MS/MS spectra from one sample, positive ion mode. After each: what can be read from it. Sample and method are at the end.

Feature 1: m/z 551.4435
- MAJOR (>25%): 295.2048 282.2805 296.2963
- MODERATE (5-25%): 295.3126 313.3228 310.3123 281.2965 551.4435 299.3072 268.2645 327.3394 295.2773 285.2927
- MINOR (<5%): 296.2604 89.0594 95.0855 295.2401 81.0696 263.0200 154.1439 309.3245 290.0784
Tentative formulas, best first: C32H59N2O5+ (score 0.52, explains 66%). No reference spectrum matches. Observed at 12.6 min.

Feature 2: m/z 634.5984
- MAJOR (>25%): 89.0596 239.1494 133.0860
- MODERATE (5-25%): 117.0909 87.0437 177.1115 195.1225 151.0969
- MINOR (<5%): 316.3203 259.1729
Low-mass fragments fit 89.0596 C4H9O2+, 87.0437 C4H7O2+. Commonly read as 89.0596 (polyethylene glycol unit), though other structures fit. No confident formula. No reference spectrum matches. Observed at 12.4 min.

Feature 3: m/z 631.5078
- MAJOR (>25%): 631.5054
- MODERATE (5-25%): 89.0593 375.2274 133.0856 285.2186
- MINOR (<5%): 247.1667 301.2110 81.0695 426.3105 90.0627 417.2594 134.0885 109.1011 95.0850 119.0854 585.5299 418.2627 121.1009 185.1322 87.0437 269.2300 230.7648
Low-mass fragments fit 119.0854 C9H11+, 109.1011 C8H13+, 95.0850 C7H11+, 89.0593 C4H9O2+, 81.0695 C6H9+. Commonly read as 89.0593 (polyethylene glycol unit), though other structures fit. No confident formula. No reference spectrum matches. Observed at 13.7 min.

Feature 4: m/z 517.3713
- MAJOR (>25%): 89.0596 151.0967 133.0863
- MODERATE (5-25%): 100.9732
Tentative composition C26H54NaO8+. Observed at 13.2 min.
Structure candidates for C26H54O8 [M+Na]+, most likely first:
- Dodecylheptaglycol, CCCCCCCCCCCCOCCOCCOCCOCCOCCOCCOCCO, p=0.39
- something else, p=0.61

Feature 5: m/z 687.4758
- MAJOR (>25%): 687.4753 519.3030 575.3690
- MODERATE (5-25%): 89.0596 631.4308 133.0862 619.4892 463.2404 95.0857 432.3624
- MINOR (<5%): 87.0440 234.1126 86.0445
Low-mass fragments fit 95.0857 C7H11+, 89.0596 C4H9O2+, 87.0440 C4H7O2+. Commonly read as 89.0596 (polyethylene glycol unit), though other structures fit. No confident formula. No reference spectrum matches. Observed at 12.7 min.

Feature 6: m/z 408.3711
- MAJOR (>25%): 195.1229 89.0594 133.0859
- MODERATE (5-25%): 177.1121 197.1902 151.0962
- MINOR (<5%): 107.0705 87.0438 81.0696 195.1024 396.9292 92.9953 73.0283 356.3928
Tentatively 2-[2-[2-(2-tetradecoxyethoxy)ethoxy]ethoxy]ethanol, CCCCCCCCCCCCCCOCCOCCOCCOCCO or a related isomer (C22H46O5, [M+NH4]+). Class: Organooxygen compounds. Observed at 13.2 min.
Structure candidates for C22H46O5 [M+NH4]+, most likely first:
- 2-[2-[2-(2-tetradecoxyethoxy)ethoxy]ethoxy]ethanol, CCCCCCCCCCCCCCOCCOCCOCCOCCO, p=0.64
- something else, p=0.36

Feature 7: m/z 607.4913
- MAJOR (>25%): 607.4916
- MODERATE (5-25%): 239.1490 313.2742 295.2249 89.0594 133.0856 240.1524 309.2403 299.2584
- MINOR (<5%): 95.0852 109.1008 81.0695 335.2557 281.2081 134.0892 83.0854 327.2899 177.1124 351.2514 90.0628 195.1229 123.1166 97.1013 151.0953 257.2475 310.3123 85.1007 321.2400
Low-mass fragments fit 109.1008 C8H13+, 95.0852 C7H11+, 89.0594 C4H9O2+, 83.0854 C6H11+, 81.0695 C6H9+. Commonly read as 89.0594 (polyethylene glycol unit), though other structures fit. No confident formula. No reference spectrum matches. Observed at 13.8 min.

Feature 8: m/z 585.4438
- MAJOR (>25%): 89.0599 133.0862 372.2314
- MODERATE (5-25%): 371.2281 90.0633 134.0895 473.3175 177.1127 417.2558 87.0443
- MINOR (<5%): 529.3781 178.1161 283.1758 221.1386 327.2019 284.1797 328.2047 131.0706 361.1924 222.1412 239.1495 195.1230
Low-mass fragments fit 89.0599 C4H9O2+, 87.0443 C4H7O2+. Commonly read as 89.0599 (polyethylene glycol unit), though other structures fit. No confident formula. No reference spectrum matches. Observed at 12.4 min.

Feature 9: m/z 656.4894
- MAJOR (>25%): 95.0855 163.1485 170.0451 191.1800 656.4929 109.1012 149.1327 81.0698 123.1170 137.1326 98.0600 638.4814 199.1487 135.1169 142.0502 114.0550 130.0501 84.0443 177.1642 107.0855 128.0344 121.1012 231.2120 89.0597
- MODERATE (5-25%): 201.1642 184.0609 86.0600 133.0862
Low-mass fragments fit 163.1485 C12H19+, 149.1327 C11H17+, 109.1012 C8H13+, 95.0855 C7H11+, 81.0698 C6H9+. No confident formula. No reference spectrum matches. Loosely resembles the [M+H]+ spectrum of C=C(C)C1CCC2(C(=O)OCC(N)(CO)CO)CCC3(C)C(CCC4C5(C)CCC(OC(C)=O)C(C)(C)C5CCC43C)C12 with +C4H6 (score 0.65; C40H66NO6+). Observed at 13.2 min.

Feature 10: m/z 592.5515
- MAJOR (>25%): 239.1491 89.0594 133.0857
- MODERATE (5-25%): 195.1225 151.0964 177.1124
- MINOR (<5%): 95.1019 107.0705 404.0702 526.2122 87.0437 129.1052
C34H74NO6+; most likely C34H70O6 as [M+NH4]+. No structure assigned. Observed at 12.7 min.
Structure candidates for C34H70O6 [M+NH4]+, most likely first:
- CCCCCCCCCCCCCCCCCCCCCCCCOCCOCCOCCOCCOCCO (in silico), p=0.12
- CCCCCCCCCCCCOCCOCCOCCOCCOCCOCCCCCCCCCCCC, p=0.12
- something else, p=0.76

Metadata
MS platform: Orbitrap ID-X
Sample metadata: method: Orbitrap ID-X LC-MS/MS; run type: blank
Data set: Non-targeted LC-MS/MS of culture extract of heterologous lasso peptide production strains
